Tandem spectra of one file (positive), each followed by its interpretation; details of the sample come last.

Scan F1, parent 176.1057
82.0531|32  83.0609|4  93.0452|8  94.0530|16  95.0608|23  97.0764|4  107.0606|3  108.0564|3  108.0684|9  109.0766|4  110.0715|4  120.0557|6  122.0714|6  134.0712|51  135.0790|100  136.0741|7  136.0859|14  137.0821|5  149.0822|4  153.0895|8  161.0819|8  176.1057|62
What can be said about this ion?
Small ions: 134.0712 C7H8N3+, 122.0714 C6H8N3+, 120.0557 C6H6N3+. Elutes at 620 s.

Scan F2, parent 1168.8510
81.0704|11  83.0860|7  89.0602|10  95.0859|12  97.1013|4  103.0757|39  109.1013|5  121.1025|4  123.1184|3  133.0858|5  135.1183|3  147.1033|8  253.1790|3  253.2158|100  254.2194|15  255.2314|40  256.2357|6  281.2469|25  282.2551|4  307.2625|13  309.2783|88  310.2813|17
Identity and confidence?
Small ions: 109.1013 C8H13+, 95.0859 C7H11+, 89.0602 C4H9O2+, 83.0860 C6H11+, 81.0704 C6H9+. Elutes at 625 s.

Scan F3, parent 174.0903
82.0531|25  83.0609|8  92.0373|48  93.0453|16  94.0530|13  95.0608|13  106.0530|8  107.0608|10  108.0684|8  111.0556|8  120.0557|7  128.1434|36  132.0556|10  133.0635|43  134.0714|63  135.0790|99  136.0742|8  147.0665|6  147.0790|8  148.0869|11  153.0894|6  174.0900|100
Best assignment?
Small ions: 134.0714 C7H8N3+, 132.0556 C7H6N3+, 120.0557 C6H6N3+, 107.0608 C6H7N2+. Elutes at 625 s.

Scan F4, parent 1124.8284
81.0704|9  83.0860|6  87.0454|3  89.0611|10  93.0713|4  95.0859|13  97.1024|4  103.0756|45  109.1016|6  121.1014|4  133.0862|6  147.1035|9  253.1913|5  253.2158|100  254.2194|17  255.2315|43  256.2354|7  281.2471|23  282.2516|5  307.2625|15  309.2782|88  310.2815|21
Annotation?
Small ions: 109.1016 C8H13+, 95.0859 C7H11+, 83.0860 C6H11+, 81.0704 C6H9+. Elutes at 628 s.

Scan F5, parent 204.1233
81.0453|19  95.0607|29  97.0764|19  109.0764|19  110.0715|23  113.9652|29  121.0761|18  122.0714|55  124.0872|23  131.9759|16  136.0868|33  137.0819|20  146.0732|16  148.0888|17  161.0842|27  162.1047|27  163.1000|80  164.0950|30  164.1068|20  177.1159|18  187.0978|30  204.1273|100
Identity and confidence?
Precursor loses NH3 to 187.0978. Small ions: 136.0868 C7H10N3+, 122.0714 C6H8N3+, 121.0761 C7H9N2+, 109.0764 C6H9N2+, 97.0764 C5H9N2+, 95.0607 C5H7N2+, 81.0453 C4H5N2+. Elutes at 632 s.

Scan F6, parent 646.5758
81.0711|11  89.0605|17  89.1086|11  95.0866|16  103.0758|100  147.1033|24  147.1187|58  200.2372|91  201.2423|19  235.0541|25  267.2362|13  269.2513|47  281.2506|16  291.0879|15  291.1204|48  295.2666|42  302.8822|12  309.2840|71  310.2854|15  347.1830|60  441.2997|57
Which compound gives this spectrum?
Best ion formula, uncertain: C41H76NO4+. A better scan would help confirm this. Elutes at 634 s.

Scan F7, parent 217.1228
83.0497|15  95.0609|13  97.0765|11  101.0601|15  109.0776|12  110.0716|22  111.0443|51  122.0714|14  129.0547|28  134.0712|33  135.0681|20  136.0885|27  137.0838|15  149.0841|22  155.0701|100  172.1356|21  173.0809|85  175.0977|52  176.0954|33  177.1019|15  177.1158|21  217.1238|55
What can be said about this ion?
Small ions: 97.0765 C5H9N2+, 95.0609 C5H7N2+, 83.0497 C5H7O+. Elutes at 635 s.

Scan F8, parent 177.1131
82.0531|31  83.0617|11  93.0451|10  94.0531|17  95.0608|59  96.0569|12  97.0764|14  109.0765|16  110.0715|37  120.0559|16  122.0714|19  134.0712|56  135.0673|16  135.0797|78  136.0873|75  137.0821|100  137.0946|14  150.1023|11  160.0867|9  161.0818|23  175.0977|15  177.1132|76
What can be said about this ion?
Ion formula C9H13N4+; adduct and structure open. A better scan would help confirm this. (p = 0.97). Elutes at 637 s.
Fragment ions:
- 93.0451: C5H5N2+ (C4H8N2 lost)
- 94.0531: C5H6N2+•
- 95.0608: C5H7N2+ (C4H6N2 lost)
- 97.0764: C5H9N2+ (C4H4N2 lost)
- 109.0765: C6H9N2+ (C3H4N2 lost)
- 110.0715: C5H8N3+ (C4H5N lost)
- 120.0559: C6H6N3+ (C3H7N lost)
- 122.0714: C6H8N3+ (C3H5N lost)
- 134.0712: C7H8N3+ (C2H5N lost)
- 135.0673: C6H7N4+ (C3H6 lost)
- 135.0797: C7H9N3+•
- 136.0873: C7H10N3+ (C2H3N lost)
- 137.0821: C6H9N4+ (C3H4 lost)
- 137.0946: C7H11N3+•
- 150.1023: C8H12N3+ (HCN lost)
- 160.0867: C9H10N3+ (NH3 lost)
- 161.0818: C8H9N4+ (CH4 lost)
- 177.1132: C9H13N4+ (precursor)

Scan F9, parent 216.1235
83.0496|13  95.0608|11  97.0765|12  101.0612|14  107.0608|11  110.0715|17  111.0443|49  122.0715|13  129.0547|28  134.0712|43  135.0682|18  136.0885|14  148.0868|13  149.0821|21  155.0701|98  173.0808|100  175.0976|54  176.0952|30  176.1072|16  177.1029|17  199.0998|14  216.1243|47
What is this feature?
Best ion formula, uncertain: C11H14N5+. The call may need more than this one scan. Elutes at 639 s.

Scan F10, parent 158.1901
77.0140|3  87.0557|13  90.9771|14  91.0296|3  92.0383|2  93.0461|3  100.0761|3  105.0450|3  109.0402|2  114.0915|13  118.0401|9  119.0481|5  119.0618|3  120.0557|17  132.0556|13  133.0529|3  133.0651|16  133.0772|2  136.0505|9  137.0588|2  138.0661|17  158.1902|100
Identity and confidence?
No confident match or formula. Elutes at 641 s.

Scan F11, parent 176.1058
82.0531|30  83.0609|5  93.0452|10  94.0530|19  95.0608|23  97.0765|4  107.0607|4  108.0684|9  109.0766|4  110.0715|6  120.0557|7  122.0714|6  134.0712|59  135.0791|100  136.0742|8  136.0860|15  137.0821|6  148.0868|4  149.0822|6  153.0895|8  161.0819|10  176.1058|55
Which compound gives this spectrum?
Small ions: 134.0712 C7H8N3+, 122.0714 C6H8N3+, 120.0557 C6H6N3+. Elutes at 642 s.

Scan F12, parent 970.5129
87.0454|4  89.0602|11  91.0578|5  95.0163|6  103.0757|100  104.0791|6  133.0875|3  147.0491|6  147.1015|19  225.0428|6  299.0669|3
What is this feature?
Small ions: 103.0757 C5H11O2+, 89.0602 C4H9O2+. Elutes at 642 s.

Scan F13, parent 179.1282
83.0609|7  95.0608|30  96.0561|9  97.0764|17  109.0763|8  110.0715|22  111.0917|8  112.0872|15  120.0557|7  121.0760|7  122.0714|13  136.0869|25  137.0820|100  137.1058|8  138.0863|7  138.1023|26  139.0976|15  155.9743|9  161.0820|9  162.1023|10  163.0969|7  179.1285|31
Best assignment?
Best ion formula, uncertain: C9H15N4+. A better scan would help confirm this. (p = 0.86). Elutes at 643 s.
Fragment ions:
- 83.0609: C4H7N2+ (C5H8N2 lost)
- 95.0608: C5H7N2+ (C4H8N2 lost)
- 96.0561: C4H6N3+ (C5H9N lost)
- 97.0764: C5H9N2+ (C4H6N2 lost)
- 109.0763: C6H9N2+ (C3H6N2 lost)
- 110.0715: C5H8N3+ (C4H7N lost)
- 111.0917: C6H11N2+ (C3H4N2 lost)
- 112.0872: C5H10N3+ (C4H5N lost)
- 120.0557: C6H6N3+ (C3H9N lost)
- 121.0760: C7H9N2+ (C2H6N2 lost)
- 122.0714: C6H8N3+ (C3H7N lost)
- 136.0869: C7H10N3+ (C2H5N lost)
- 137.0820: C6H9N4+ (C3H6 lost)
- 138.1023: C7H12N3+ (C2H3N lost)
- 139.0976: C6H11N4+ (C3H4 lost)
- 162.1023: C9H12N3+ (NH3 lost)
- 179.1285: C9H15N4+ (precursor)

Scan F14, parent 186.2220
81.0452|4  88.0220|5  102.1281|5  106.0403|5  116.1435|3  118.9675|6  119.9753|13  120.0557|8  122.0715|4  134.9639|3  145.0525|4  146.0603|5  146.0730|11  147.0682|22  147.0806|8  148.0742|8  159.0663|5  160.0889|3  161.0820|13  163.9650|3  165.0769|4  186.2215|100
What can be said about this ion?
Best ion formula, uncertain: C12H28N+. Possibly formed in the source. Elutes at 643 s.

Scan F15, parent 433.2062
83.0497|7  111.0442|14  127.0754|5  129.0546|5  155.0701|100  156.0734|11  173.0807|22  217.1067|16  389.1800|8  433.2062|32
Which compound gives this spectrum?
Tentatively 1,4,7,14,17,20-hexaoxacyclohexacosane-8,13,21,26-tetrone, O=C1CCCCC(=O)OCCOCCOC(=O)CCCCC(=O)OCCOCCO1 (C20H32O10, [M+H]+). Class: Carboxylic acids and derivatives. (p = 0.67). Elutes at 646 s.
Candidates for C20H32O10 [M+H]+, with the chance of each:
- 0.67 1,4,7,14,17,20-hexaoxacyclohexacosane-8,13,21,26-tetrone, O=C1CCCCC(=O)OCCOCCOC(=O)CCCCC(=O)OCCOCCO1
- 0.33 other
Fragment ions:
- 83.0497: C5H7O+
- 111.0442: C6H7O2+
- 127.0754: C7H11O2+
- 129.0546: C6H9O3+
- 173.0807: C8H13O4+
- 217.1067: C10H17O5+
- 389.1800: C18H29O9+ (C2H4O lost)
- 433.2062: C20H33O10+ (precursor)

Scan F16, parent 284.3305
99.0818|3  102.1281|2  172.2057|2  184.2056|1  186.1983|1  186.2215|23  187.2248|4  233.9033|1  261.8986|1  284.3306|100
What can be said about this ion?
Best ion formula, uncertain: C19H42N+. A better scan would help confirm this. (p = 0.80). Elutes at 646 s.
Fragment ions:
- 102.1281: C6H16N+
- 172.2057: C11H26N+
- 184.2056: C12H26N+
- 186.2215: C12H28N+ (C7H14 lost)
- 284.3306: C19H42N+ (precursor)

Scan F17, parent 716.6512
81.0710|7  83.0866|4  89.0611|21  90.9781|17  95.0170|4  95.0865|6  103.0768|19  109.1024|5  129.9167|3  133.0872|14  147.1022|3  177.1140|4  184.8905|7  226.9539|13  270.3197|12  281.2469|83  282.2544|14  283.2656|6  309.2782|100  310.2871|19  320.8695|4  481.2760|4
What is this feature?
Small ions: 133.0872 C6H13O3+, 95.0865 C7H11+, 81.0710 C6H9+. Elutes at 648 s.

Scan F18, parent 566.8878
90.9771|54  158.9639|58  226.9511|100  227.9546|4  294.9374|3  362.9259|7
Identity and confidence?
Likely inorganic or metal-containing ion. (p = 0.80). Elutes at 649 s.

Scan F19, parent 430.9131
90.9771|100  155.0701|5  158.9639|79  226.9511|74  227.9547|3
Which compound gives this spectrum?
Likely inorganic or metal-containing ion. (p = 0.80). Elutes at 650 s.

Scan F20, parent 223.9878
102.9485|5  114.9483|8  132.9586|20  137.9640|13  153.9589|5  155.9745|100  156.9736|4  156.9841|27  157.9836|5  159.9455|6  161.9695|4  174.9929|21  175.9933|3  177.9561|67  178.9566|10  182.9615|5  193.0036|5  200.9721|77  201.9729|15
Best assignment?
Likely inorganic or metal-containing ion. (p = 0.80). Elutes at 651 s.

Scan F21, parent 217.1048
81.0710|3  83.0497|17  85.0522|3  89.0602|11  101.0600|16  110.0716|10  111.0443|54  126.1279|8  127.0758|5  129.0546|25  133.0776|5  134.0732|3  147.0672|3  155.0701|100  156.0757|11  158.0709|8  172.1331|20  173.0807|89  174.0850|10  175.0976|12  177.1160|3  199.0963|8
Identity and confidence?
Small ions: 89.0602 C4H9O2+. Elutes at 652 s.

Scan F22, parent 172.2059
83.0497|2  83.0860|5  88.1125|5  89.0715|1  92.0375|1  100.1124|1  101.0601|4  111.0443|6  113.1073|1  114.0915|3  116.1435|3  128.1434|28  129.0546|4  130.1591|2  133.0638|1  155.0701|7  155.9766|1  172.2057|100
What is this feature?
C11H26N+; most likely C11H25N as [M+H]+. No structure assigned. (p = 0.83). Elutes at 652 s.
Fragment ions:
- 83.0860: C6H11+ (C5H15N lost)
- 88.1125: C5H14N+ (C6H12 lost)
- 100.1124: C6H14N+ (C5H12 lost)
- 116.1435: C7H18N+ (C4H8 lost)
- 128.1434: C8H18N+ (C3H8 lost)
- 130.1591: C8H20N+ (C3H6 lost)
- 172.2057: C11H26N+ (precursor)

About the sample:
Organism or sample type: Homo sapiens
Acquired on: Q Exactive
Preparation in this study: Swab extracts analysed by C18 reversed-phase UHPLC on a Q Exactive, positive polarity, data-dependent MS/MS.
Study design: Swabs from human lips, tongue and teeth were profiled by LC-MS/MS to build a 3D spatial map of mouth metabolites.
Material: mouth swab
Method: C18 RP-UHPLC, Q Exactive, positive mode
Title: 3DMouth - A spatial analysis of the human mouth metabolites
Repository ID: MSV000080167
